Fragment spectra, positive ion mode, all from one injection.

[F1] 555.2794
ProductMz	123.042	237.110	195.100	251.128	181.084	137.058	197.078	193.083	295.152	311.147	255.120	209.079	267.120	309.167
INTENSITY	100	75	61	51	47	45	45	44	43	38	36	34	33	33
Formula candidates: C26H44NaO11+ 0.10. RT 10.4 min.

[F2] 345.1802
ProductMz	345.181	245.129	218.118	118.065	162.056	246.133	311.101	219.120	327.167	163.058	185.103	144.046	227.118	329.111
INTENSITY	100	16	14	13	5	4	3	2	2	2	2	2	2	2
Best ion formula, uncertain: C19H25N2O4+. Estimated probability 0.59. RT 3.4 min.
Peak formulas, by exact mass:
  345.181 C19H25N2O4+ (precursor)
  245.129 C14H17N2O2+ (C5H8O2 lost)
  227.118 C14H15N2O+ (C5H10O3 lost)
  218.118 C13H16NO2+ (C6H9NO2 lost)
  162.056 C9H8NO2+ (C10H17NO2 lost)
  118.065 C8H8N+

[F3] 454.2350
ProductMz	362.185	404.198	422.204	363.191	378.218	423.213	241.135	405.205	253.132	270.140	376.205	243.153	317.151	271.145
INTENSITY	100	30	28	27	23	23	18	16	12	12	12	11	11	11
No annotation. RT 5.5 min.

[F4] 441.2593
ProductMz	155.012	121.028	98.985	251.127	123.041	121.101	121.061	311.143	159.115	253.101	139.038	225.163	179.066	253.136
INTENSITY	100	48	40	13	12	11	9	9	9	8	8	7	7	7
Best ion formula, uncertain: C20H42O8P+. This scan alone may not settle the call. RT 6.2 min.

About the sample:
Sample origin: Ceratotherium simum simum
Mass spectrometer: maXis
Study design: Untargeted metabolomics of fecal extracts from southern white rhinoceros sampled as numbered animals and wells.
Sample: method: C18 RP-UHPLC, positive mode, Bruker maXis Impact; extract: methanol; material: feces
Dataset: SD Zoo - TheWilds - Maxis
Tags: Rhino, fecal
